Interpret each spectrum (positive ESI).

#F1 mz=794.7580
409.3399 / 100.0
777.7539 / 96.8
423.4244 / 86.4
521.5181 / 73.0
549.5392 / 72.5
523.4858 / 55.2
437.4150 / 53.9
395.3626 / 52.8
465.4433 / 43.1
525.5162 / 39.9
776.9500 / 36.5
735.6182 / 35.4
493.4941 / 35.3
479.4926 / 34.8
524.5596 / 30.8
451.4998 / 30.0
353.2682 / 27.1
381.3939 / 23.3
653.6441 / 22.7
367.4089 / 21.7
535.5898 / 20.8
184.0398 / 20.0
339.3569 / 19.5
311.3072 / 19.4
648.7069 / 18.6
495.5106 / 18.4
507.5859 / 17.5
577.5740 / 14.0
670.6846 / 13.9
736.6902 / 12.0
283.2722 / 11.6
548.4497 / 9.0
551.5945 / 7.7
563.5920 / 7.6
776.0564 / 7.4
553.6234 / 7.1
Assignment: Tentative composition C50H100NO5+. A better scan would help confirm this. tR 69.2 min.

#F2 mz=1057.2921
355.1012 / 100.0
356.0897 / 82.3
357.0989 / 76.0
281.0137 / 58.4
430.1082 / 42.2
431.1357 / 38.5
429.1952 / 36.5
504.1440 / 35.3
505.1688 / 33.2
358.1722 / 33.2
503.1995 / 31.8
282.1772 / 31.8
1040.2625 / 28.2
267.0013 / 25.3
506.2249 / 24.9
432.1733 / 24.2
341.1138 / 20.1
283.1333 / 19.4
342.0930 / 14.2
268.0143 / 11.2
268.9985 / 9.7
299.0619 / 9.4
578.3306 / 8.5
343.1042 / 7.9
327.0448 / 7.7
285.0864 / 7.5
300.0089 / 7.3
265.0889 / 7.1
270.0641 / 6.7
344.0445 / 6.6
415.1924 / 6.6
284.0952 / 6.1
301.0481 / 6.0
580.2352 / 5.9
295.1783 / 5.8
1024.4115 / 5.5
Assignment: Reads as siloxane background ion. A better scan would help confirm this. tR 68.3 min.

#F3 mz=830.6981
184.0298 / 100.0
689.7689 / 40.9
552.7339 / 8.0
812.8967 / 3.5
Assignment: Tentative composition C48H97NO7P+. A better scan would help confirm this. tR 68.4 min.

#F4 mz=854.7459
579.6434 / 100.0 = C40H83O+
553.5579 / 54.9
837.8064 / 17.7
581.5696 / 13.2
837.0800 / 9.0
184.0242 / 8.8 = C7H6NO5+
Assignment: Tentative composition C51H100NO8+. tR 68.1 min.

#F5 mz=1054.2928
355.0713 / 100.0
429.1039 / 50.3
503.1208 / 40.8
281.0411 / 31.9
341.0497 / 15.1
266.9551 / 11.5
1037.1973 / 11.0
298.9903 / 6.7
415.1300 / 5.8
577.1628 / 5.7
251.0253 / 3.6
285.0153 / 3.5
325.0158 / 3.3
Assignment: Reads as siloxane background ion. A better scan would help confirm this. tR 68.3 min.

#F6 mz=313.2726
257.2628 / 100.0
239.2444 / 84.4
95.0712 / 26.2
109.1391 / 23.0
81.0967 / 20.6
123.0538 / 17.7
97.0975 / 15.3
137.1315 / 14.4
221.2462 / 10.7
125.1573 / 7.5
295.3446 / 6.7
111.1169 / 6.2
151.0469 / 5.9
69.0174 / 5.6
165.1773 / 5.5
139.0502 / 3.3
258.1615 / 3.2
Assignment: Composition C19H37O3+; not identified further. A better scan would help confirm this. tR 68.2 min.

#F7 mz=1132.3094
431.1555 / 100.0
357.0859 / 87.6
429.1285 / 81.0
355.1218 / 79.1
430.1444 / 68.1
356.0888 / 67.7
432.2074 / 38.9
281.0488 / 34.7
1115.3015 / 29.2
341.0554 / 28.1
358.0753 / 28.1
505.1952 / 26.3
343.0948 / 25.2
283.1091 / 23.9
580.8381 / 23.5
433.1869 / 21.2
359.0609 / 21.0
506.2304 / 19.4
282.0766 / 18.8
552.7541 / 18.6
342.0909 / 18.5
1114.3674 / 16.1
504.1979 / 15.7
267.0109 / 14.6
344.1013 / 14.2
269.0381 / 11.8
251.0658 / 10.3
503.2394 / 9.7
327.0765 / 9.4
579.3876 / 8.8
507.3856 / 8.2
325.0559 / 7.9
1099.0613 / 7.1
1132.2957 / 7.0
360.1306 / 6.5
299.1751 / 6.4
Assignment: Reads as siloxane background ion. A better scan would help confirm this. tR 69.0 min.

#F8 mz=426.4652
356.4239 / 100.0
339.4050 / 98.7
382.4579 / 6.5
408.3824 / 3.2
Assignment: Composition C28H60NO+; not identified further. A better scan would help confirm this. tR 68.3 min.

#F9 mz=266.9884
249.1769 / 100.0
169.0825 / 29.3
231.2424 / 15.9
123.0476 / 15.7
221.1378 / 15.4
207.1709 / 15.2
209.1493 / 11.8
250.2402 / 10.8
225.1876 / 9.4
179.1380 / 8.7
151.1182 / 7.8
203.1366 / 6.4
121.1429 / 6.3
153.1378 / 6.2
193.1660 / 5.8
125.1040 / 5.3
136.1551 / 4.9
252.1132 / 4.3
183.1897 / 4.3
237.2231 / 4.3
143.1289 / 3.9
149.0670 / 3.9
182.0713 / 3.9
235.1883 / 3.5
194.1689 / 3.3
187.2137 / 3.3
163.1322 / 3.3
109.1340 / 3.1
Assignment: Reads as inorganic or metal-containing ion. A better scan would help confirm this. tR 68.5 min.

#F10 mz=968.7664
623.5590 / 100.0 = C39H75O5+
951.8381 / 22.4
695.6700 / 11.6 = C48H87O2+
951.1066 / 6.1
313.2385 / 5.1
950.1663 / 4.0
311.2229 / 3.7
625.6025 / 3.7
293.2695 / 3.1
Assignment: Likely formula C63H98O6 ([M+NH4]+, ion C63H102NO6+). tR 69.1 min.

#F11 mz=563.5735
563.5750 / 100.0 = precursor
509.5282 / 50.1 = C34H69O2+ (loss of C4H6)
95.0852 / 22.6 = C7H11+
97.1008 / 18.5 = C7H13+
109.1009 / 18.2 = C8H13+
111.1166 / 12.5 = C8H15+
123.1166 / 11.7 = C9H15+
139.1116 / 7.4 = C9H15O+
153.1272 / 7.1 = C10H17O+
135.1166 / 6.8 = C10H15+
149.1322 / 6.7 = C11H17+
137.1322 / 6.6 = C10H17+
163.1480 / 5.6 = C12H19+
121.1009 / 5.2 = C9H13+
125.0958 / 4.9 = C8H13O+
181.1584 / 4.7 = C12H21O+
125.1324 / 4.6 = C9H17+
167.1430 / 4.5 = C11H19O+
489.5015 / 4.4 = C34H65O+ (loss of C4H10O)
177.1637 / 4.1 = C13H21+
103.0752 / 3.7 = C5H11O2+
195.1743 / 3.6 = C13H23O+
510.5316 / 3.5
191.1792 / 3.2 = C14H23+
151.1481 / 2.9 = C11H19+
209.1899 / 2.9 = C14H25O+
97.0644 / 2.9 = C6H9O+
243.2316 / 2.6 = C15H31O2+
223.2053 / 2.6 = C15H27O+
107.0853 / 2.4 = C8H11+
215.2004 / 2.3 = C13H27O2+
219.2106 / 2.3 = C16H27+
115.0751 / 2.3 = C6H11O2+
201.1850 / 2.2 = C12H25O2+
313.3090 / 2.1 = C20H41O2+
271.2631 / 2.1 = C17H35O2+
Assignment: Tentative composition C38H75O2+. A better scan would help confirm this. tR 68.9 min.

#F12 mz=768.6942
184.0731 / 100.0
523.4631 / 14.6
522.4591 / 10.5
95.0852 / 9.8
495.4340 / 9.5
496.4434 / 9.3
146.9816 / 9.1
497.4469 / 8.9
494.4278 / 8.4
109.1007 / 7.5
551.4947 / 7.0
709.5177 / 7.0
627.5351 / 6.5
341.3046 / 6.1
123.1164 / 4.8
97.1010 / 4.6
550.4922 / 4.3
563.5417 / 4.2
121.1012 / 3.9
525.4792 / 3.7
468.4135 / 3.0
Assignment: Small ions: 109.1007 C8H13+, 95.0852 C7H11+. tR 68.8 min.

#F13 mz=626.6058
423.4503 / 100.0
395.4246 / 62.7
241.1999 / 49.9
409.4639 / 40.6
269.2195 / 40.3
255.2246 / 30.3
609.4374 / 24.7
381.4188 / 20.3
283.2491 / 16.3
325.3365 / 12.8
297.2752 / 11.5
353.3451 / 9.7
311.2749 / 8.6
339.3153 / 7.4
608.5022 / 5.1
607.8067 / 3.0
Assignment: Tentative composition C39H80NO4+. A better scan would help confirm this. Much of the strong signal is not assigned to this ion. tR 68.5 min.

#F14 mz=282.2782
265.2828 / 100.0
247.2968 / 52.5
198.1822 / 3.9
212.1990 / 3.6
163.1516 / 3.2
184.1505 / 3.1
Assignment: Tentative composition C18H36NO+. Much of the strong signal is not assigned to this ion. tR 68.5 min.

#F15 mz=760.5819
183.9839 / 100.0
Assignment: Composition C42H83NO8P+; not identified further. A better scan would help confirm this. Much of the strong signal is not assigned to this ion. tR 68.9 min.

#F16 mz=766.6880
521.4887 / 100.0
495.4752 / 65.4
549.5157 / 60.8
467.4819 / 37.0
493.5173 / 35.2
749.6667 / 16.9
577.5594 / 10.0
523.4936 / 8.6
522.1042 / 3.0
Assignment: Composition C47H92NO6+; not identified further. A better scan would help confirm this. tR 68.6 min.

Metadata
Organism: Homo sapiens
Instrument: LTQ Orbitrap Velos
Preparation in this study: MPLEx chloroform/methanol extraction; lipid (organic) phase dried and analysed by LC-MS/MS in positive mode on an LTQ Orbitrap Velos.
Time: 3 hours
Material: Calu-3 2B4 cells
Treatment: MERS-CoV delta4b mutant infection
Method: lipidomics, positive mode
Study: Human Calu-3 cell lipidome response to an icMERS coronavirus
